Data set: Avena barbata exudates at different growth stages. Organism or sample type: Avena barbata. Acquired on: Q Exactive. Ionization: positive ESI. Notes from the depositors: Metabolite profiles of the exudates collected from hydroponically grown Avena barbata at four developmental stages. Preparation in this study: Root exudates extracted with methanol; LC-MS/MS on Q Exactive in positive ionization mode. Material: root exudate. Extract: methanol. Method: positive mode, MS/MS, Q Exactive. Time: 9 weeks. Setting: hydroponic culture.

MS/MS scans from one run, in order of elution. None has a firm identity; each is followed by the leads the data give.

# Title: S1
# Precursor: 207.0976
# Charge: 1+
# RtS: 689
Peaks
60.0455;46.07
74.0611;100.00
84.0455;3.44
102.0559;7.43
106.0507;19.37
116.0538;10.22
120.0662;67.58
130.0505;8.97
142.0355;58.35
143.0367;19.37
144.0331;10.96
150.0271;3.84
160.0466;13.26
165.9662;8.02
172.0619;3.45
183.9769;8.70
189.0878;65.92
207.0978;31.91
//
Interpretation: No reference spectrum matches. No formula scored well. By mass alone: 130.0505 C5H8NO3+, 120.0662 C4H10NO3+, 106.0507 C3H8NO3+, 102.0559 C4H8NO2+, 74.0611 C3H8NO+.

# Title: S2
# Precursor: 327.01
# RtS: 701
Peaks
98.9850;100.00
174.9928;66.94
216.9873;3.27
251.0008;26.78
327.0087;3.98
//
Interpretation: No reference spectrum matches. No formula scored well.

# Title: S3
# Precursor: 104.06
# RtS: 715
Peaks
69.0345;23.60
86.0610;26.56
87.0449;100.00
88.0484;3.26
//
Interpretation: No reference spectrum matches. No formula scored well.

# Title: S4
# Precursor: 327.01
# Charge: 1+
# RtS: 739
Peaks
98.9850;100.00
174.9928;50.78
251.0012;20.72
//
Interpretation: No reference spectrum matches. No formula scored well.

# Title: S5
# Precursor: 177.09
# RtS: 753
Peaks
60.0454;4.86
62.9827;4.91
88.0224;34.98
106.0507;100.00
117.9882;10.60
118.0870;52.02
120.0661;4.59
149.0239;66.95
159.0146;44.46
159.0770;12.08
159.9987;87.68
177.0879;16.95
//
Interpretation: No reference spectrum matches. No formula scored well.

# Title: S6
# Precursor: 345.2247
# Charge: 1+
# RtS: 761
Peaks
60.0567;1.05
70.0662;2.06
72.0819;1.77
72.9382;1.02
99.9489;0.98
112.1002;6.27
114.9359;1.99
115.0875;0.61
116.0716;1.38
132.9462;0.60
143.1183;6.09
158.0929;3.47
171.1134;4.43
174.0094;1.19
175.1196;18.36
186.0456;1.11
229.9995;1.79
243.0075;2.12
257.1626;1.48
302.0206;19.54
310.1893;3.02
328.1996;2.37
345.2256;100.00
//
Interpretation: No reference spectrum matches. No formula scored well. By mass alone: 158.0929 C6H12N3O2+, 116.0716 C5H10NO2+, 70.0662 C4H8N+.

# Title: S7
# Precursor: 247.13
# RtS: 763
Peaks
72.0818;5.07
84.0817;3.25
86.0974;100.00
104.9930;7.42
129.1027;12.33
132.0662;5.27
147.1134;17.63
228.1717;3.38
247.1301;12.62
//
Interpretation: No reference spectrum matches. No formula scored well. By mass alone: 147.1134 C6H15N2O2+, 132.0662 C5H10NO3+, 129.1027 C6H13N2O+, 86.0974 C5H12N+, 72.0818 C4H10N+.

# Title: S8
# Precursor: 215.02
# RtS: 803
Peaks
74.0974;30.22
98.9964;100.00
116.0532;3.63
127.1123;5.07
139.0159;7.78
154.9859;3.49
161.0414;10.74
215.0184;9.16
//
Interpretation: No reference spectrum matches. No formula scored well.
